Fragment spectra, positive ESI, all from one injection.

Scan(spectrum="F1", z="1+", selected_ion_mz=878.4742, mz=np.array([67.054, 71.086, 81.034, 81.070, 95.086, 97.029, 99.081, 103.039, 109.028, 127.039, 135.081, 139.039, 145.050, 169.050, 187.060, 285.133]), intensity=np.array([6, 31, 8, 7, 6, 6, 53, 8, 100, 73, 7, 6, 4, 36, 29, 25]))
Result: Likely formula C42H68O18 ([M+NH4]+, ion C42H72NO18+). Observed at 512 s.
Assigned peaks: m/z 67.054 C5H7+; m/z 71.086 C5H11+; m/z 81.034 C5H5O+; m/z 81.070 C6H9+; m/z 95.086 C7H11+; m/z 97.029 C5H5O2+; m/z 99.081 C6H11O+; m/z 103.039 C4H7O3+; m/z 109.028 C6H5O2+; m/z 127.039 C6H7O3+; m/z 135.081 C9H11O+; m/z 139.039 C7H7O3+; m/z 145.050 C6H9O4+; m/z 169.050 C8H9O4+; m/z 187.060 C8H11O5+; m/z 285.133 C14H21O6+

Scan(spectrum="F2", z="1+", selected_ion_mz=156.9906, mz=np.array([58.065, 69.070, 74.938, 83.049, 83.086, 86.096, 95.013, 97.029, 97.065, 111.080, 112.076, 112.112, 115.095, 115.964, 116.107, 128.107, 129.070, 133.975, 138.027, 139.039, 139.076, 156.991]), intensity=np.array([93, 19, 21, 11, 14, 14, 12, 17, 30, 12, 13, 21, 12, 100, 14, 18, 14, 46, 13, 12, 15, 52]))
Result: No formula scored well. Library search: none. Observed at 522 s.

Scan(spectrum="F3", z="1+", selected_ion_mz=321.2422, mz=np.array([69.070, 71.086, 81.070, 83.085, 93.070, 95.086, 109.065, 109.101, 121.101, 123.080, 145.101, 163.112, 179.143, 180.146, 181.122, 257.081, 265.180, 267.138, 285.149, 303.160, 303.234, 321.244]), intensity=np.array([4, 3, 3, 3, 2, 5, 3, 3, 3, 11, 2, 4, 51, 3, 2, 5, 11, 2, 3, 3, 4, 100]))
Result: Tentatively the lipid FA 20:4;O (C20H32O3, [M+H]+). Observed at 518 s.
Assigned peaks: m/z 69.070 C5H9+; m/z 71.086 C5H11+; m/z 81.070 C6H9+; m/z 83.085 C6H11+; m/z 93.070 C7H9+; m/z 95.086 C7H11+; m/z 109.065 C7H9O+; m/z 109.101 C8H13+; m/z 121.101 C9H13+; m/z 123.080 C8H11O+ (C12H22O2 lost); m/z 145.101 C11H13+ (C9H20O3 lost); m/z 163.112 C11H15O+ (C9H18O2 lost); m/z 179.143 C12H19O+ (C8H14O2 lost); m/z 181.122 C11H17O2+ (C9H16O lost); m/z 265.180 C16H25O3+ (C4H8 lost); m/z 321.244 C20H33O3+ precursor

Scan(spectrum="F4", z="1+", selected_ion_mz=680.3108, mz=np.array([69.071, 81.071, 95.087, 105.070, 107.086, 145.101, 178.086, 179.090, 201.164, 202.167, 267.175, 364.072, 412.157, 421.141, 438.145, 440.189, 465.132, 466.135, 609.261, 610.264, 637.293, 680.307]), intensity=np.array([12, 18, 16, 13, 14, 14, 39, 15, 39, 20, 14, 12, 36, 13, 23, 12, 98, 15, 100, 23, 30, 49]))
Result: Low-mass fragments fit 145.101 C11H13+, 107.086 C8H11+, 105.070 C8H9+. No formula scored well. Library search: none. Observed at 513 s.

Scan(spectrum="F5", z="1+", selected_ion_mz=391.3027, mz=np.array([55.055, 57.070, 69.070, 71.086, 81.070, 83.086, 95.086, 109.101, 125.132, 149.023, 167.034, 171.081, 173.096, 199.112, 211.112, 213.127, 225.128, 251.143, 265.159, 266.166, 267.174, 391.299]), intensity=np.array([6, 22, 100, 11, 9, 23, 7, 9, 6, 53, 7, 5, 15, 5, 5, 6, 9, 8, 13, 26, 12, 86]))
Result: Low-mass fragments fit 125.132 C9H17+, 109.101 C8H13+, 95.086 C7H11+, 83.086 C6H11+, 81.070 C6H9+, 71.086 C5H11+, 69.070 C5H9+, 57.070 C4H9+, 55.055 C4H7+. No formula scored well. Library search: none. Observed at 510 s.

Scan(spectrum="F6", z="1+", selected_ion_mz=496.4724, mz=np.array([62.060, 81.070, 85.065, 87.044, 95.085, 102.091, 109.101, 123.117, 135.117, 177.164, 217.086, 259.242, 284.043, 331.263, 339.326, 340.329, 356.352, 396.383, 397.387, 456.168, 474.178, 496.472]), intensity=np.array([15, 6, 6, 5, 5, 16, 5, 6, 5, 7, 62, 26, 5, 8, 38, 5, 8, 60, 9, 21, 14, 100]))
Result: Likely formula C31H61NO3 ([M+H]+, ion C31H62NO3+). Observed at 525 s.
Chance of each structure for C31H61NO3 [M+H]+: CCCCCCCCCCCCCCCCCCCC(=O)OCCN1C(C)(C)CC(O)CC1(C)C (in silico) (0.15); none of these (0.85)
Assigned peaks: m/z 62.060 C2H8NO+; m/z 81.070 C6H9+; m/z 85.065 C5H9O+; m/z 87.044 C4H7O2+; m/z 95.085 C7H11+; m/z 102.091 C5H12NO+; m/z 109.101 C8H13+; m/z 123.117 C9H15+; m/z 135.117 C10H15+; m/z 177.164 C13H21+; m/z 259.242 C19H31+; m/z 339.326 C22H43O2+ (C9H19NO lost); m/z 356.352 C22H46NO2+ (C9H16O lost); m/z 396.383 C25H50NO2+ (C6H12O lost); m/z 496.472 C31H62NO3+ precursor

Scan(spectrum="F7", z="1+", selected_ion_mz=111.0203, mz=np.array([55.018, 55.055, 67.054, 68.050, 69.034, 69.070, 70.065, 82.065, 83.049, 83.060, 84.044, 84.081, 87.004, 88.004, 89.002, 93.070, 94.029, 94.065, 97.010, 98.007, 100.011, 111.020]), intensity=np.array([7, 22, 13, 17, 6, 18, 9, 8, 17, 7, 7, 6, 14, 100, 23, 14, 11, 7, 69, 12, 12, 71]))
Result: Low-mass fragments fit 55.018 C3H3O+. No formula scored well. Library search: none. Observed at 511 s.

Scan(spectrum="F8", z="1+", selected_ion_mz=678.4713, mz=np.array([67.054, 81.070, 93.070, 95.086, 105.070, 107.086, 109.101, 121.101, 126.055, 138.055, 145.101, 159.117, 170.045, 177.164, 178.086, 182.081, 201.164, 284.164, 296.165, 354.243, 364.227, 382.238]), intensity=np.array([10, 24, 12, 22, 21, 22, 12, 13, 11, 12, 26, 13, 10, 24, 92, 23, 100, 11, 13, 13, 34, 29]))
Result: Best ion formula, uncertain: C35H69NO9P+. The call may need more than this one scan. Observed at 513 s.
Assigned peaks: m/z 67.054 C5H7+; m/z 81.070 C6H9+; m/z 93.070 C7H9+; m/z 95.086 C7H11+; m/z 105.070 C8H9+; m/z 107.086 C8H11+; m/z 109.101 C8H13+; m/z 121.101 C9H13+; m/z 126.055 C6H8NO2+; m/z 138.055 C7H8NO2+; m/z 145.101 C11H13+; m/z 159.117 C12H15+; m/z 170.045 C7H8NO4+; m/z 177.164 C13H21+; m/z 178.086 C10H12NO2+; m/z 182.081 C9H12NO3+; m/z 201.164 C15H21+; m/z 284.164 C18H22NO2+; m/z 296.165 C19H22NO2+; m/z 354.243 C23H32NO2+; m/z 364.227 C24H30NO2+

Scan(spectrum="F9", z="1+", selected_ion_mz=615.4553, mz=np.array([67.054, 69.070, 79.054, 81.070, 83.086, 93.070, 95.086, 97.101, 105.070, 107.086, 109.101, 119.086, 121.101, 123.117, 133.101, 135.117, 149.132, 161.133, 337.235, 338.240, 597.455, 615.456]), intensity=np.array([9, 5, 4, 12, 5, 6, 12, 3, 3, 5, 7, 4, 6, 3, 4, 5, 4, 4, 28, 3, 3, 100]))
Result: Low-mass fragments fit 161.133 C12H17+, 149.132 C11H17+, 135.117 C10H15+, 133.101 C10H13+, 123.117 C9H15+, 121.101 C9H13+, 119.086 C9H11+, 109.101 C8H13+, 107.086 C8H11+, 105.070 C8H9+, 97.101 C7H13+, 95.086 C7H11+, 93.070 C7H9+, 83.086 C6H11+, 81.070 C6H9+, 79.054 C6H7+, 69.070 C5H9+, 67.054 C5H7+. No formula scored well. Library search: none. Observed at 524 s.

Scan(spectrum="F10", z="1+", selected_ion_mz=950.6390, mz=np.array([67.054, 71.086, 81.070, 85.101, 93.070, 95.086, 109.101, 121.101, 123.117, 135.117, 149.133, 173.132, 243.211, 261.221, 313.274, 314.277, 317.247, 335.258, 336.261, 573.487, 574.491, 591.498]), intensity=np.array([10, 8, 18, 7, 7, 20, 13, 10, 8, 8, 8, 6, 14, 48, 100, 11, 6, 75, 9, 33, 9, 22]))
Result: Low-mass fragments fit 173.132 C13H17+, 149.133 C11H17+, 135.117 C10H15+, 123.117 C9H15+, 121.101 C9H13+, 109.101 C8H13+, 95.086 C7H11+, 93.070 C7H9+, 85.101 C6H13+, 81.070 C6H9+, 71.086 C5H11+, 67.054 C5H7+. No formula scored well. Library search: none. Observed at 527 s.

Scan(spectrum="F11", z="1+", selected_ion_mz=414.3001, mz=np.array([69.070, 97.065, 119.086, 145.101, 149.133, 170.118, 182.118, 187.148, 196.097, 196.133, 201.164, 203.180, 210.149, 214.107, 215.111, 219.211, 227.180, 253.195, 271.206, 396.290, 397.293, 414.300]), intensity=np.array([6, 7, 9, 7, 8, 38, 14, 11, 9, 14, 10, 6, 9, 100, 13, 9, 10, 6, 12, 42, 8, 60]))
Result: Likely formula C26H39NO3 ([M+H]+, ion C26H40NO3+). Observed at 512 s.
Chance of each structure for C26H39NO3 [M+H]+: CC=C(C)C1C=CC2CC(C)CC(C)C2C1C(O)=C1C(=O)C(C(C)CC)N(C)C1=O (0.28); Trichobotrysin E, CC=C(C)C1C(C)=CC2CCCC(C)C2C1C(O)=C1C(=O)C(C(C)CC)N(C)C1=O (0.17); none of these (0.55)
Assigned peaks: m/z 69.070 C5H9+; m/z 97.065 C6H9O+; m/z 119.086 C9H11+; m/z 145.101 C11H13+; m/z 149.133 C11H17+; m/z 170.118 C9H16NO2+; m/z 182.118 C10H16NO2+; m/z 187.148 C14H19+; m/z 196.097 C10H14NO3+; m/z 196.133 C11H18NO2+; m/z 201.164 C15H21+; m/z 203.180 C15H23+; m/z 210.149 C12H20NO2+; m/z 219.211 C16H27+ (C10H13NO3 lost); m/z 227.180 C17H23+ (C9H17NO3 lost); m/z 253.195 C19H25+ (C7H15NO3 lost); m/z 271.206 C19H27O+ (C7H13NO2 lost); m/z 396.290 C26H38NO2+ (H2O lost); m/z 414.300 C26H40NO3+ precursor

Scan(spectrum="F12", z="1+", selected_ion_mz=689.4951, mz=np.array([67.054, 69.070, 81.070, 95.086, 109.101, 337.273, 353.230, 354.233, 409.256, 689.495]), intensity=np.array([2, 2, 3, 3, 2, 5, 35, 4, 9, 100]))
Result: Low-mass fragments fit 95.086 C7H11+, 81.070 C6H9+, 69.070 C5H9+, 67.054 C5H7+. Candidate ion formulas, none certain: C39H70NaO8+ 0.14. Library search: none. Observed at 513 s.

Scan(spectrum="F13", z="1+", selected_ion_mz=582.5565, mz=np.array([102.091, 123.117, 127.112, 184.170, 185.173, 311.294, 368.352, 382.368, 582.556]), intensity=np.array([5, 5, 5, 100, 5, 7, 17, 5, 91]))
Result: Best ion formula, uncertain: C35H72N3O3+. This scan alone may not settle the call. Observed at 515 s.
Assigned peaks: m/z 102.091 C5H12NO+; m/z 123.117 C9H15+; m/z 127.112 C8H15O+; m/z 184.170 C11H22NO+; m/z 311.294 C20H39O2+; m/z 368.352 C23H46NO2+; m/z 382.368 C24H48NO2+; m/z 582.556 C35H72N3O3+ precursor

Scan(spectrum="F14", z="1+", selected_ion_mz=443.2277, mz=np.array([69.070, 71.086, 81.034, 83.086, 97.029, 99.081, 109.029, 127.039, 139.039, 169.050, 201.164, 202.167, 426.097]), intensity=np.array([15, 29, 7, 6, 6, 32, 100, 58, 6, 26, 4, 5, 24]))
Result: Best ion formula, uncertain: C22H35O9+. Observed at 516 s.
Assigned peaks: m/z 69.070 C5H9+; m/z 71.086 C5H11+; m/z 81.034 C5H5O+; m/z 83.086 C6H11+; m/z 97.029 C5H5O2+; m/z 99.081 C6H11O+; m/z 109.029 C6H5O2+; m/z 127.039 C6H7O3+; m/z 139.039 C7H7O3+; m/z 169.050 C8H9O4+; m/z 201.164 C15H21+

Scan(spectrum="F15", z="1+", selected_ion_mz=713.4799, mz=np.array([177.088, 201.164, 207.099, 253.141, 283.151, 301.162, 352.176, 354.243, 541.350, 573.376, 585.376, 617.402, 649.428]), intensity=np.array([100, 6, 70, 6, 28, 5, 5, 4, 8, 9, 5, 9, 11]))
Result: No formula scored well. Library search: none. Observed at 521 s.

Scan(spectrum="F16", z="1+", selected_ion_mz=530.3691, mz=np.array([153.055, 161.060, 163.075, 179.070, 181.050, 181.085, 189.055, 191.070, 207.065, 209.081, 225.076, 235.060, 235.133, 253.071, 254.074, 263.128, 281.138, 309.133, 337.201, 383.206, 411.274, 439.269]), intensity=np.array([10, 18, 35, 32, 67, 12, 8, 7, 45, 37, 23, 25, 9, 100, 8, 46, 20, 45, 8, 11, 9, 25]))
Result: Likely formula C28H48O8 ([M+NH4]+, ion C28H52NO8+). Observed at 523 s.
Assigned peaks: m/z 153.055 C8H9O3+; m/z 161.060 C10H9O2+; m/z 163.075 C10H11O2+; m/z 179.070 C10H11O3+; m/z 181.050 C9H9O4+; m/z 181.085 C10H13O3+; m/z 189.055 C11H9O3+; m/z 191.070 C11H11O3+; m/z 207.065 C11H11O4+; m/z 209.081 C11H13O4+; m/z 225.076 C11H13O5+; m/z 235.060 C12H11O5+; m/z 235.133 C14H19O3+; m/z 253.071 C12H13O6+; m/z 263.128 C15H19O4+; m/z 281.138 C15H21O5+; m/z 411.274 C23H39O6+ (C5H13NO2 lost)

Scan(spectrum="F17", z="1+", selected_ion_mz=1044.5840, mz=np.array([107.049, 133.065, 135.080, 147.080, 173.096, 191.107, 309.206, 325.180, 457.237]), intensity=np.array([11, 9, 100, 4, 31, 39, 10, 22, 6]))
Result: Likely formula C63H78O12 ([M+NH4]+, ion C63H82NO12+). Observed at 513 s.
Assigned peaks: m/z 107.049 C7H7O+; m/z 133.065 C9H9O+; m/z 135.080 C9H11O+; m/z 147.080 C10H11O+; m/z 173.096 C12H13O+; m/z 191.107 C12H15O2+; m/z 309.206 C18H29O4+; m/z 325.180 C21H25O3+; m/z 457.237 C30H33O4+

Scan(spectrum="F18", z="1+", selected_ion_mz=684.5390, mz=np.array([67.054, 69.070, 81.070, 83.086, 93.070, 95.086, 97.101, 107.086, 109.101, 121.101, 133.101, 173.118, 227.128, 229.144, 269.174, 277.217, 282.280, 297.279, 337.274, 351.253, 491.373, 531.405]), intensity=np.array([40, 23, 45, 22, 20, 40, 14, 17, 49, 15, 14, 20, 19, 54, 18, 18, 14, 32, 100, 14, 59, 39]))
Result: Best ion formula, uncertain: C39H74NO8+. This scan alone may not settle the call. Observed at 518 s.
Assigned peaks: m/z 67.054 C5H7+; m/z 69.070 C5H9+; m/z 81.070 C6H9+; m/z 83.086 C6H11+; m/z 93.070 C7H9+; m/z 95.086 C7H11+; m/z 97.101 C7H13+; m/z 107.086 C8H11+; m/z 109.101 C8H13+; m/z 121.101 C9H13+; m/z 133.101 C10H13+; m/z 173.118 C9H17O3+; m/z 227.128 C12H19O4+; m/z 229.144 C12H21O4+; m/z 269.174 C15H25O4+; m/z 277.217 C18H29O2+; m/z 282.280 C18H36NO+; m/z 297.279 C19H37O2+; m/z 337.274 C21H37O3+; m/z 351.253 C21H35O4+

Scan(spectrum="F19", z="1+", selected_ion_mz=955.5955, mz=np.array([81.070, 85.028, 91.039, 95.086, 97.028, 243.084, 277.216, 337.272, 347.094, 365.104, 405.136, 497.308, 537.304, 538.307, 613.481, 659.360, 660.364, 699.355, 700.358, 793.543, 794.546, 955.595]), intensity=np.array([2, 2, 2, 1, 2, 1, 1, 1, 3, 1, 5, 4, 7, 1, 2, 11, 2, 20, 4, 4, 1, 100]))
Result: Neutral losses: C6H10O5 to 793.543. Low-mass fragments fit 97.028 C5H5O2+, 95.086 C7H11+, 91.039 C3H7O3+, 85.028 C4H5O2+, 81.070 C6H9+. No formula scored well. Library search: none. Observed at 526 s.

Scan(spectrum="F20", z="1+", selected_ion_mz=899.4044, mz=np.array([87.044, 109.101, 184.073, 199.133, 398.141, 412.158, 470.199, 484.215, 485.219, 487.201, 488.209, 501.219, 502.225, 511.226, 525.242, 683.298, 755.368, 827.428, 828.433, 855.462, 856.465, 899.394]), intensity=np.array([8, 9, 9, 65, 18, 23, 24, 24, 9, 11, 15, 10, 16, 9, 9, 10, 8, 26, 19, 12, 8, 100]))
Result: Best ion formula, uncertain: C42H68KO18+. This ion alone may not settle the call. Observed at 516 s.
Assigned peaks: m/z 87.044 C4H7O2+; m/z 109.101 C8H13+; m/z 184.073 C9H12O4+•; m/z 199.133 C11H19O3+; m/z 487.201 C19H35O14+; m/z 501.219 C20H37O14+; m/z 755.368 C34H59O18+ (C8H9K lost); m/z 899.394 C42H68KO18+ precursor

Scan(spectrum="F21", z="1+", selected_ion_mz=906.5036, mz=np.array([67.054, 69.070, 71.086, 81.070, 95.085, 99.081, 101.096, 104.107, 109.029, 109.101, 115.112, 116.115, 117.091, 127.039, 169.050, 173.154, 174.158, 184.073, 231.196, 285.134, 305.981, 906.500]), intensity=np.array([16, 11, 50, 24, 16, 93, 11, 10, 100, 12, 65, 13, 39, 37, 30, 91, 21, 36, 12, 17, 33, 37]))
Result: Low-mass fragments fit 173.154 C10H21O2+, 169.050 C8H9O4+, 127.039 C6H7O3+, 117.091 C6H13O2+, 115.112 C7H15O+, 109.101 C8H13+, 109.029 C6H5O2+, 104.107 C5H14NO+, 101.096 C6H13O+, 99.081 C6H11O+, 95.085 C7H11+, 81.070 C6H9+, 71.086 C5H11+, 69.070 C5H9+, 67.054 C5H7+. No formula scored well. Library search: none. Observed at 516 s.

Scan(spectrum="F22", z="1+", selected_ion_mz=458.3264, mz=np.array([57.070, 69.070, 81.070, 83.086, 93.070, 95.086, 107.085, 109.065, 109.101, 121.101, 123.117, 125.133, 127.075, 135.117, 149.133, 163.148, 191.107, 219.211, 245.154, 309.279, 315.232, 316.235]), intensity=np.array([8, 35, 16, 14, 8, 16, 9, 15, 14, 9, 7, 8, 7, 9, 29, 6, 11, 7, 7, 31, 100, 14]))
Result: [M+NH4]+ of C28H40O4; best candidate, uncertain: Jiangxienone, CC(C)C(C)C=CC(C)C1CCC2C(=CC(=O)OC3(C)CCC=CC3=O)C(=O)CCC21C. Observed at 509 s.
Chance of each structure for C28H40O4 [M+NH4]+: Jiangxienone, CC(C)C(C)C=CC(C)C1CCC2C(=CC(=O)OC3(C)CCC=CC3=O)C(=O)CCC21C (0.59); none of these (0.41)
Assigned peaks: m/z 57.070 C4H9+; m/z 69.070 C5H9+; m/z 81.070 C6H9+; m/z 83.086 C6H11+; m/z 93.070 C7H9+; m/z 95.086 C7H11+; m/z 107.085 C8H11+; m/z 109.065 C7H9O+; m/z 109.101 C8H13+; m/z 121.101 C9H13+; m/z 123.117 C9H15+; m/z 125.133 C9H17+; m/z 127.075 C7H11O2+; m/z 135.117 C10H15+; m/z 149.133 C11H17+; m/z 163.148 C12H19+; m/z 191.107 C12H15O2+; m/z 219.211 C16H27+; m/z 245.154 C16H21O2+; m/z 309.279 C20H37O2+ (C8H7NO2 lost); m/z 315.232 C21H31O2+ (C7H13NO2 lost)

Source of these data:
Organism or sample type: Alternaria
Acquired on: Q Exactive
Time: 3 weeks
Method: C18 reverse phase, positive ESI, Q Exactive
Material: fungal culture extract
Extract: ethyl acetate
Study: Chemical and Genetic Fungal Diversity
Tags: LCMS, ALTERNARIA
Repository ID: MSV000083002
